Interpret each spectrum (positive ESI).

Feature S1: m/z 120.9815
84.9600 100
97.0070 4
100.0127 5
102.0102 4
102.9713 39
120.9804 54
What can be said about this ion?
Likely inorganic or metal-containing ion. This scan alone may not settle the call. (p = 0.77). It comes off at 3.1 min.

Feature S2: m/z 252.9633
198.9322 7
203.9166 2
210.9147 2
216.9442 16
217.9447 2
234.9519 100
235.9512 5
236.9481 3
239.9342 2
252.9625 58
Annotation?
Likely inorganic or metal-containing ion. (p = 0.80). It comes off at 3.1 min.

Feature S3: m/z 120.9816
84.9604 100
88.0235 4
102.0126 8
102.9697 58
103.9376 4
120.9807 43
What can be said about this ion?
Likely inorganic or metal-containing ion. This scan alone may not settle the call. (p = 0.75). It comes off at 3.1 min.

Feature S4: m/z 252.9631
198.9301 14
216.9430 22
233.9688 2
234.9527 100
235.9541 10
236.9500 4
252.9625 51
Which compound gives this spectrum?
Likely inorganic or metal-containing ion. (p = 0.80). It comes off at 3.1 min.

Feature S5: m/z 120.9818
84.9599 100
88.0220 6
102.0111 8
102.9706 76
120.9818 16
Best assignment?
Likely inorganic or metal-containing ion. This scan alone may not settle the call. (p = 0.76). It comes off at 3.1 min.

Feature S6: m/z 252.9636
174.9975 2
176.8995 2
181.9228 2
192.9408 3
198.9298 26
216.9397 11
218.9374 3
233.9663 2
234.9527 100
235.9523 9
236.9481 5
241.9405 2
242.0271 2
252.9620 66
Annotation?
Likely inorganic or metal-containing ion. (p = 0.80). It comes off at 3.1 min.

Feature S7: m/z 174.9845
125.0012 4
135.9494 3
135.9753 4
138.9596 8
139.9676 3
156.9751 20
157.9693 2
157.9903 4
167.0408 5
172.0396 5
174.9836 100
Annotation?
Likely inorganic or metal-containing ion. This scan alone may not settle the call. (p = 0.77). It comes off at 3.1 min.

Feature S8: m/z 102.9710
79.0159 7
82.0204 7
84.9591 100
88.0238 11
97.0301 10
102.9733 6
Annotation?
Likely inorganic or metal-containing ion. This scan alone may not settle the call. (p = 0.76). It comes off at 3.1 min.

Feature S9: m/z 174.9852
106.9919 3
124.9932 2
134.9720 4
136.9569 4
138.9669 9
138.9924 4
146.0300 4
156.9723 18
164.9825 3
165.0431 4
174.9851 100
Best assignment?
Likely inorganic or metal-containing ion. This scan alone may not settle the call. (p = 0.77). It comes off at 3.2 min.

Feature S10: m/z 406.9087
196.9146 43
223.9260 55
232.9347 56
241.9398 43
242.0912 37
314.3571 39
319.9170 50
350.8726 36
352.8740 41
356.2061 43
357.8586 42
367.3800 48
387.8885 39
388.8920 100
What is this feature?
Neutral losses: 3 H2O to 352.8740. Formula: undetermined. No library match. It comes off at 3.2 min.

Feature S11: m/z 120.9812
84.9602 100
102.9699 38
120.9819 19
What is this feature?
Likely inorganic or metal-containing ion. This scan alone may not settle the call. (p = 0.77). It comes off at 3.2 min.

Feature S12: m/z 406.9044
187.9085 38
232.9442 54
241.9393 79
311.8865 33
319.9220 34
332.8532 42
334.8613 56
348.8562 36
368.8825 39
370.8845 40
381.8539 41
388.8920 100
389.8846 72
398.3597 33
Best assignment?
Neutral losses: H2O to 388.8920, 2 H2O to 370.8845. Formula: undetermined. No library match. It comes off at 3.3 min.

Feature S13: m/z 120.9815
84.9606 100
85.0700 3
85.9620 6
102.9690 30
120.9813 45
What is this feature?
Likely inorganic or metal-containing ion. This scan alone may not settle the call. (p = 0.76). It comes off at 3.3 min.

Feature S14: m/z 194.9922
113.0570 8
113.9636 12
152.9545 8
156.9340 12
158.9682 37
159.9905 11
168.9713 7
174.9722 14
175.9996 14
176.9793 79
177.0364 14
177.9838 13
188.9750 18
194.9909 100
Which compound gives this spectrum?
Likely inorganic or metal-containing ion. This scan alone may not settle the call. (p = 0.76). It comes off at 3.3 min.

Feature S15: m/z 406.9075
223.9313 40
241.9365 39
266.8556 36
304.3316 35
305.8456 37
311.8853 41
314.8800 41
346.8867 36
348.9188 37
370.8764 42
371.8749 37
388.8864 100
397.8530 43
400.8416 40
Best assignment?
Neutral losses: C2H4O2 to 346.8867. Formula: undetermined. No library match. It comes off at 3.4 min.

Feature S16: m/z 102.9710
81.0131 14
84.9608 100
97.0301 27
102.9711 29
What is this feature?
Likely inorganic or metal-containing ion. This scan alone may not settle the call. (p = 0.78). It comes off at 3.4 min.

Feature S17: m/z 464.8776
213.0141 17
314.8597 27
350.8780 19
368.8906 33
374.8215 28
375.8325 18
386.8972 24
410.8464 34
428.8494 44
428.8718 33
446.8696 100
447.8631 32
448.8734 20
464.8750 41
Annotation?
Neutral losses: H2O to 446.8696, 3 H2O to 410.8464. Formula: undetermined. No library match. It comes off at 3.4 min.

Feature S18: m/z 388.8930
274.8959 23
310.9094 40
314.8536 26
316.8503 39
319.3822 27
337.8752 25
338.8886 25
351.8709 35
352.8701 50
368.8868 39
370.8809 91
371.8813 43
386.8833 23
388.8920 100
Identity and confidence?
Neutral losses: H2O to 370.8809, HF to 368.8868, 2 H2O to 352.8701. Formula: undetermined. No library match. It comes off at 3.4 min.

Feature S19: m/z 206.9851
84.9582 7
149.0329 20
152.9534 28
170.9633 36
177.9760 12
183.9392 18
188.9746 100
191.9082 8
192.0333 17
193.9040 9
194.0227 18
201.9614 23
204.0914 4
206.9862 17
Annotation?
Neutral losses: H2O to 188.9746, 2 H2O to 170.9633, 3 H2O to 152.9534. Formula: undetermined. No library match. It comes off at 3.4 min.

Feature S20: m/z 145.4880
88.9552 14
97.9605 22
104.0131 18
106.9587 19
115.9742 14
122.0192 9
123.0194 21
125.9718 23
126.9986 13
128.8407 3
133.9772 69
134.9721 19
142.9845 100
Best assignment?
Likely inorganic or metal-containing ion. This scan alone may not settle the call. (p = 0.65). It comes off at 3.5 min.

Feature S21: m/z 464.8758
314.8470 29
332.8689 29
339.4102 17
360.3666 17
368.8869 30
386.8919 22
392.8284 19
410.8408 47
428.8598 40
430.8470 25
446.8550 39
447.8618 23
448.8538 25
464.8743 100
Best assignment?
Neutral losses: 3 H2O to 410.8408. Formula: undetermined. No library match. It comes off at 3.5 min.

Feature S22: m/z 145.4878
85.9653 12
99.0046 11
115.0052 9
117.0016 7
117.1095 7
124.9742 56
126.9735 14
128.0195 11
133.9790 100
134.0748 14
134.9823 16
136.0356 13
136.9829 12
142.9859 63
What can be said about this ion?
Likely inorganic or metal-containing ion. (p = 0.80). It comes off at 3.5 min.

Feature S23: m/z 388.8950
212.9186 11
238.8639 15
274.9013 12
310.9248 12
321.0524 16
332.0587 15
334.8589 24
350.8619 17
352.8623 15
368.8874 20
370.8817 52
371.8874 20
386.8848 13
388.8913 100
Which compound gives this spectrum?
Neutral losses: H2O to 370.8817, HF to 368.8874. Formula: undetermined. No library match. It comes off at 3.5 min.

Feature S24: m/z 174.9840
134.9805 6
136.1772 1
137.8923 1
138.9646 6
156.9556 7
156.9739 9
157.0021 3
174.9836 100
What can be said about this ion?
Likely inorganic or metal-containing ion. This scan alone may not settle the call. (p = 0.76). It comes off at 3.6 min.

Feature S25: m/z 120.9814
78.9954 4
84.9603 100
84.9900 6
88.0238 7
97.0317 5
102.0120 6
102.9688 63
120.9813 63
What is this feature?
Likely inorganic or metal-containing ion. This scan alone may not settle the call. (p = 0.71). It comes off at 3.8 min.

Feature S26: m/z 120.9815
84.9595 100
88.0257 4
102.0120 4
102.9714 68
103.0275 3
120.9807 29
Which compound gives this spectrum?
Reads as calcium adduct ion (CaCH5O4+). This scan alone may not settle the call. (p = 0.77). It comes off at 3.8 min.

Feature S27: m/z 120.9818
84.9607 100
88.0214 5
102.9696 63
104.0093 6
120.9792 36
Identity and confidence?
Reads as calcium adduct ion (CaCH5O4+). This scan alone may not settle the call. (p = 0.78). It comes off at 3.9 min.

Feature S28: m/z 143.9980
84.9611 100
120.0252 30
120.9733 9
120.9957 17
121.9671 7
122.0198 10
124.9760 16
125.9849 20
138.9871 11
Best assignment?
Likely inorganic or metal-containing ion. (p = 0.80). It comes off at 3.9 min.

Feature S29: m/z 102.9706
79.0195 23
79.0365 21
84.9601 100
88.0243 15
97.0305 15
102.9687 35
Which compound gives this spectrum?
Likely inorganic or metal-containing ion. This scan alone may not settle the call. (p = 0.76). It comes off at 3.9 min.

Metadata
MS platform: maXis
Method: C18 reverse phase, ESI positive, maXis
Run type: pooled QC
Project: Shiseido skin samples
MassIVE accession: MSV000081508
